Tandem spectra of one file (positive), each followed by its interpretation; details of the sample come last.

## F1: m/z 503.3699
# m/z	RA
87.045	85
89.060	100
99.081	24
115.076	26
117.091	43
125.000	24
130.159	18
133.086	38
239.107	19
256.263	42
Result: Low-mass fragments fit 130.159 C8H20N+, 117.091 C6H13O2+, 115.076 C6H11O2+, 99.081 C6H11O+, 89.060 C4H9O2+, 87.045 C4H7O2+. Commonly read as 89.060 (polyethylene glycol unit), though other structures fit. Retention 2028 s.

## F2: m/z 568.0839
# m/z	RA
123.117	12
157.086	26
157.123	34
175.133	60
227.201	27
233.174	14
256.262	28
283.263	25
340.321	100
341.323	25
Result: Low-mass fragments fit 157.123 C9H17O2+, 123.117 C9H15+. Retention 2029 s.

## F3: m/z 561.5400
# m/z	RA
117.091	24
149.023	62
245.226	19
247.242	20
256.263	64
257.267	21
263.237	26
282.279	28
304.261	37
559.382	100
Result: Low-mass fragments fit 117.091 C6H13O2+. Retention 2029 s.

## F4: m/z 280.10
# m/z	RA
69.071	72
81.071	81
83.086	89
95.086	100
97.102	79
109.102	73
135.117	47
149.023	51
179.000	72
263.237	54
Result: Low-mass fragments fit 135.117 C10H15+, 109.102 C8H13+, 97.102 C7H13+, 95.086 C7H11+, 83.086 C6H11+, 81.071 C6H9+, 69.071 C5H9+. Retention 2029 s.

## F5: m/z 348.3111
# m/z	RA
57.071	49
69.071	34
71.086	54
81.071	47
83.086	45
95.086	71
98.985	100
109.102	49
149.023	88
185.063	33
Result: Low-mass fragments fit 109.102 C8H13+, 95.086 C7H11+, 83.086 C6H11+, 81.071 C6H9+, 71.086 C5H11+, 69.071 C5H9+. Retention 2029 s.

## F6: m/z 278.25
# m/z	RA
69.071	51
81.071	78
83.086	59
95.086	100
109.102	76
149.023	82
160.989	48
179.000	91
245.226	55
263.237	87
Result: Low-mass fragments fit 109.102 C8H13+, 95.086 C7H11+, 83.086 C6H11+, 81.071 C6H9+, 69.071 C5H9+. Retention 2030 s.

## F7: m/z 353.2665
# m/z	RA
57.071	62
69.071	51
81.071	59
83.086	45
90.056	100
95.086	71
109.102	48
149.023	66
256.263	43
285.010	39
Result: Low-mass fragments fit 109.102 C8H13+, 95.086 C7H11+, 90.056 C3H8NO2+, 83.086 C6H11+, 81.071 C6H9+, 69.071 C5H9+, 57.071 C4H9+. Retention 2030 s.

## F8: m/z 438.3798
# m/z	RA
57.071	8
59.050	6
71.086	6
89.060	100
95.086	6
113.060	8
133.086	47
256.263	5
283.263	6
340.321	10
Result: Low-mass fragments fit 113.060 C6H9O2+, 95.086 C7H11+, 89.060 C4H9O2+, 71.086 C5H11+, 59.050 C3H7O+. Commonly read as 89.060 (polyethylene glycol unit), though other structures fit. Retention 2030 s.

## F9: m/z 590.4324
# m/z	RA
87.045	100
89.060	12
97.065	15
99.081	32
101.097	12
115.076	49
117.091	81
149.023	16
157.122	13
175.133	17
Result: Low-mass fragments fit 117.091 C6H13O2+, 115.076 C6H11O2+, 101.097 C6H13O+, 99.081 C6H11O+, 97.065 C6H9O+, 89.060 C4H9O2+, 87.045 C4H7O2+. Retention 2030 s.

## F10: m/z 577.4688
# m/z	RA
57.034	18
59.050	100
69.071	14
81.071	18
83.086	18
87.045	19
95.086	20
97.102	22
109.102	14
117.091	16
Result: Low-mass fragments fit 117.091 C6H13O2+, 109.102 C8H13+, 97.102 C7H13+, 95.086 C7H11+, 87.045 C4H7O2+, 83.086 C6H11+, 81.071 C6H9+, 69.071 C5H9+, 59.050 C3H7O+. Retention 2030 s.

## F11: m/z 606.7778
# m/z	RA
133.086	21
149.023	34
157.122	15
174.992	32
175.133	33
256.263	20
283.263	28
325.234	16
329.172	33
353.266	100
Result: Unassigned. Retention 2031 s.

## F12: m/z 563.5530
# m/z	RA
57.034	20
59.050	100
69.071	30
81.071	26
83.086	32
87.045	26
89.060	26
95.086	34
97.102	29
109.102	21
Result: Low-mass fragments fit 109.102 C8H13+, 97.102 C7H13+, 95.086 C7H11+, 89.060 C4H9O2+, 87.045 C4H7O2+, 83.086 C6H11+, 81.071 C6H9+, 69.071 C5H9+, 59.050 C3H7O+. Commonly read as 89.060 (polyethylene glycol unit), though other structures fit. Retention 2032 s.

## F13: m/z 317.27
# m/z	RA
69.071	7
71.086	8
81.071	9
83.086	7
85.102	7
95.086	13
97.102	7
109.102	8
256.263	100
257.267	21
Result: Low-mass fragments fit 109.102 C8H13+, 97.102 C7H13+, 95.086 C7H11+, 85.102 C6H13+, 83.086 C6H11+, 81.071 C6H9+, 71.086 C5H11+, 69.071 C5H9+. Retention 2033 s.

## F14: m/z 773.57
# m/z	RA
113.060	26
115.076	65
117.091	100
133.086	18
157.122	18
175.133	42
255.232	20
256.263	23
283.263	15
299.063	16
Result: Low-mass fragments fit 117.091 C6H13O2+, 115.076 C6H11O2+, 113.060 C6H9O2+. Retention 2033 s.

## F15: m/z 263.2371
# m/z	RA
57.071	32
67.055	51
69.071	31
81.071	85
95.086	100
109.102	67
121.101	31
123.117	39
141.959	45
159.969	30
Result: Low-mass fragments fit 123.117 C9H15+, 121.101 C9H13+, 109.102 C8H13+, 95.086 C7H11+, 81.071 C6H9+, 69.071 C5H9+, 67.055 C5H7+. Retention 2033 s.

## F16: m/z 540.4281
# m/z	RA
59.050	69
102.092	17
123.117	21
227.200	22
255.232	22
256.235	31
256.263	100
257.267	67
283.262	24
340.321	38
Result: Low-mass fragments fit 123.117 C9H15+, 102.092 C5H12NO+, 59.050 C3H7O+. Retention 2034 s.

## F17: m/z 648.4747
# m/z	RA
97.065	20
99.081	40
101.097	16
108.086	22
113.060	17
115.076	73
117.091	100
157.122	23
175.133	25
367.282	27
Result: Low-mass fragments fit 117.091 C6H13O2+, 115.076 C6H11O2+, 113.060 C6H9O2+, 101.097 C6H13O+, 99.081 C6H11O+, 97.065 C6H9O+. Retention 2035 s.

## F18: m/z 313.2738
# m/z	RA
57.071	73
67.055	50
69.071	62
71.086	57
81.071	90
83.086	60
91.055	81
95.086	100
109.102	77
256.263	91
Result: Low-mass fragments fit 109.102 C8H13+, 95.086 C7H11+, 91.055 C7H7+, 83.086 C6H11+, 81.071 C6H9+, 71.086 C5H11+, 69.071 C5H9+, 67.055 C5H7+, 57.071 C4H9+. Commonly read as 91.055 (benzyl or tropylium), though other structures fit. Retention 2036 s.

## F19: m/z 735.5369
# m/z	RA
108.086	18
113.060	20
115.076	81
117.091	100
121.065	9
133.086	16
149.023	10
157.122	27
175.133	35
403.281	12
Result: Low-mass fragments fit 121.065 C8H9O+, 117.091 C6H13O2+, 115.076 C6H11O2+, 113.060 C6H9O2+. Retention 2036 s.

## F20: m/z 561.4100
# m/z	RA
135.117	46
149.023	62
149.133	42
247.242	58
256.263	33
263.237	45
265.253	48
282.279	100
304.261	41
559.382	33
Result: Low-mass fragments fit 149.133 C11H17+, 135.117 C10H15+. Retention 2036 s.

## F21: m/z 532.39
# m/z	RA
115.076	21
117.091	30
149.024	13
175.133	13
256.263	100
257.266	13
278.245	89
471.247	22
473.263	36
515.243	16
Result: Low-mass fragments fit 117.091 C6H13O2+, 115.076 C6H11O2+. Retention 2037 s.

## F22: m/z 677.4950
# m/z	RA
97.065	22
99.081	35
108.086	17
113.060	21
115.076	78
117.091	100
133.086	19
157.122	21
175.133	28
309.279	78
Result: Low-mass fragments fit 117.091 C6H13O2+, 115.076 C6H11O2+, 113.060 C6H9O2+, 99.081 C6H11O+, 97.065 C6H9O+. Retention 2038 s.

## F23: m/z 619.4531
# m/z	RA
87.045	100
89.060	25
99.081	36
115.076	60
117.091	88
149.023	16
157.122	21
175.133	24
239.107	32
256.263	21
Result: Low-mass fragments fit 117.091 C6H13O2+, 115.076 C6H11O2+, 99.081 C6H11O+, 89.060 C4H9O2+, 87.045 C4H7O2+. Commonly read as 89.060 (polyethylene glycol unit), though other structures fit. Retention 2038 s.

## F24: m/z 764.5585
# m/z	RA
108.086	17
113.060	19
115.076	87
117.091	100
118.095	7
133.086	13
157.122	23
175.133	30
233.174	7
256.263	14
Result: Low-mass fragments fit 117.091 C6H13O2+, 115.076 C6H11O2+, 113.060 C6H9O2+. Retention 2038 s.

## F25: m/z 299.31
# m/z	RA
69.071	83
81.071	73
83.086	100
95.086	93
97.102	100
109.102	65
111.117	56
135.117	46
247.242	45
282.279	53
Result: Low-mass fragments fit 97.102 C7H13+, 95.086 C7H11+, 83.086 C6H11+, 81.071 C6H9+, 69.071 C5H9+. Retention 2038 s.

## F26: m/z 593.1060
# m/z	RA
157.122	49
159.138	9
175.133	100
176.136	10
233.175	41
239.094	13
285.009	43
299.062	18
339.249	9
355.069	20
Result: Likely siloxane background ion. Confidence 0.95. Retention 2039 s.

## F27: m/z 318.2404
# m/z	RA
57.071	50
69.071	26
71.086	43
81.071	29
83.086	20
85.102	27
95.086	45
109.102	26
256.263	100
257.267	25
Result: Low-mass fragments fit 109.102 C8H13+, 95.086 C7H11+, 85.102 C6H13+, 83.086 C6H11+, 81.071 C6H9+, 71.086 C5H11+, 69.071 C5H9+. Retention 2039 s.

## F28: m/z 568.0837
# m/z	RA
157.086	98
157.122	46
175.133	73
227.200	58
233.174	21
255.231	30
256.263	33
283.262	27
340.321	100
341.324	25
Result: Unknown. Retention 2040 s.

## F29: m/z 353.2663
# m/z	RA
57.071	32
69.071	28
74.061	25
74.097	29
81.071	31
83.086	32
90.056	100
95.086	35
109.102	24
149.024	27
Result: Low-mass fragments fit 109.102 C8H13+, 95.086 C7H11+, 90.056 C3H8NO2+, 83.086 C6H11+, 81.071 C6H9+, 74.097 C4H12N+, 74.061 C3H8NO+, 69.071 C5H9+. Retention 2041 s.

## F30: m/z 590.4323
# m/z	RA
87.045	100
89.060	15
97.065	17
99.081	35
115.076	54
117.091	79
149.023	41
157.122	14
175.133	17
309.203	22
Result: Low-mass fragments fit 117.091 C6H13O2+, 115.076 C6H11O2+, 99.081 C6H11O+, 97.065 C6H9O+, 89.060 C4H9O2+, 87.045 C4H7O2+. Retention 2041 s.

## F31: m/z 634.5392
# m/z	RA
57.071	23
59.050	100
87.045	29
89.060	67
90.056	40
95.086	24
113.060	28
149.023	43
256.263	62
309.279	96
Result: Low-mass fragments fit 113.060 C6H9O2+, 95.086 C7H11+, 90.056 C3H8NO2+, 89.060 C4H9O2+, 87.045 C4H7O2+, 59.050 C3H7O+. Commonly read as 89.060 (polyethylene glycol unit), though other structures fit. Retention 2042 s.

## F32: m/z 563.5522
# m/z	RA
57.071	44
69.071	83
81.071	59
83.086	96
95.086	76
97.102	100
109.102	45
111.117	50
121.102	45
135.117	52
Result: Low-mass fragments fit 135.117 C10H15+, 121.102 C9H13+, 111.117 C8H15+, 109.102 C8H13+, 97.102 C7H13+, 95.086 C7H11+, 83.086 C6H11+, 81.071 C6H9+, 69.071 C5H9+. Retention 2043 s.

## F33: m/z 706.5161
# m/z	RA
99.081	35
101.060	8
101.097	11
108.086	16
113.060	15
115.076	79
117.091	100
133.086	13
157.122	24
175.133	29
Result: Low-mass fragments fit 117.091 C6H13O2+, 115.076 C6H11O2+, 113.060 C6H9O2+, 101.097 C6H13O+, 101.060 C5H9O2+, 99.081 C6H11O+. Retention 2043 s.

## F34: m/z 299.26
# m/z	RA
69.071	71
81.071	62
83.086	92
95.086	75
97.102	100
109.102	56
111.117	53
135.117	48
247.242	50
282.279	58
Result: Low-mass fragments fit 111.117 C8H15+, 109.102 C8H13+, 97.102 C7H13+, 95.086 C7H11+, 83.086 C6H11+, 81.071 C6H9+, 69.071 C5H9+. Retention 2043 s.

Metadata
Species: Entotheonella (enriched from Theonella swinhoei)
Acquired on: Q Exactive
Preparation in this study: Whole sponge extracts and extracts of Entotheonella-enriched cell fractions from differential centrifugation; UPLC-MS/MS or nanoLC-MS/MS on a Q Exactive.
Dataset: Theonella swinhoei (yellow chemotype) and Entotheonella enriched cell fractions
